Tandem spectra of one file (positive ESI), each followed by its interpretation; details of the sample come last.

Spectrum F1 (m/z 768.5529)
123.1159 (0.041), 170.0574 (0.155) "C4H13NO4P+", 263.2379 (0.075) "C18H31O+", 599.5043 (1.000) "C39H67O4+ loss of C4H12NO4P", 600.5062 (0.442),
601.5099 (0.100)
ID: Tentatively CCCCCC=CCC=CCCCCCCCC(=O)OCC(COP(=O)(O)OCCN(C)C)OC(=O)CCCCCCCC=CCC=CCCCCC or a related isomer (C43H78NO8P, [M+H]+). Class: Glycerophospholipids. Estimated probability 0.63. Retention time: 683 s.
Possible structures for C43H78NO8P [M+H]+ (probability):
- CCCCCC=CCC=CCCCCCCCC(=O)OCC(COP(=O)(O)OCCN(C)C)OC(=O)CCCCCCCC=CCC=CCCCCC: 0.63
- something else: 0.37

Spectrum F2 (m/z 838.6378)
184.0734 (0.029), 353.2702 (0.009) "C21H37O4+", 377.2634 (0.009), 575.5087 (0.017), 579.2887 (0.009),
599.5034 (0.012) "C37H68NaO4+", 603.2803 (0.007), 615.4955 (0.097) "C37H68NaO5+", 616.4943 (0.019) "C36H67NNaO5+", 617.5008 (0.012),
838.6376 (1.000) "precursor"
ID: Tentatively the lipid HexCer 40:1;O4 (C46H89NO10, [M+Na]+). This ion alone may not settle the call. Estimated probability 0.61. Retention time: 688 s.

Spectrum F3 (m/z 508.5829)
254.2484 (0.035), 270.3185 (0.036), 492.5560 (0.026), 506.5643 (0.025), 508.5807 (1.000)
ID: Ion formula probably C35H74N+. Retention time: 693 s.

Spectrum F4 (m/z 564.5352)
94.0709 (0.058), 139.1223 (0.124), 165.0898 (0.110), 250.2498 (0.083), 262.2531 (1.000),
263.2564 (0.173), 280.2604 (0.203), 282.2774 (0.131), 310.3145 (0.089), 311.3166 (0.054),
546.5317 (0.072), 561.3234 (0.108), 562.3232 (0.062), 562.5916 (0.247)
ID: Composition C36H70NO3+; not identified further. A better scan would help confirm this. Retention time: 702 s.

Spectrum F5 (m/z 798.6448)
184.0739 (0.241) "C9H12O4+•", 245.2248 (0.072), 250.2533 (0.103) "C17H32N+", 262.2530 (1.000) "C18H32N+", 263.2560 (0.177),
280.2634 (0.169) "C18H34NO+", 600.5715 (0.352) "C40H74NO2+ loss of C6H14O7", 601.5175 (0.113), 601.5714 (0.139) "C44H73+ loss of C2H15NO9", 602.5276 (0.072),
602.5845 (0.084), 618.5798 (0.224), 619.5864 (0.102), 780.6329 (0.110)
ID: Tentatively the lipid HexCer 40:2;O3 (C46H87NO9, [M+H]+). Estimated probability 0.59. Retention time: 706 s.

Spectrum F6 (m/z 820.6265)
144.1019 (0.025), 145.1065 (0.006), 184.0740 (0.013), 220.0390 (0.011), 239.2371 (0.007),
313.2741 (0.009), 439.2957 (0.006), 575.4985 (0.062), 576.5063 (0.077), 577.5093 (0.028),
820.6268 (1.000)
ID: Composition C46H87NNaO9+; not identified further. This ion alone may not settle the call. Retention time: 707 s.

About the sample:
Source given for the study: food metagenome
Mass spectrometer: maXis
Preparation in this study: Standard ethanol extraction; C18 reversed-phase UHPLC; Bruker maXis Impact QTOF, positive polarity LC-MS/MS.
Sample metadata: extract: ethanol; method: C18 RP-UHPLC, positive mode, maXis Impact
Dataset: GFOP - Food - Plate11 grain nut
Repository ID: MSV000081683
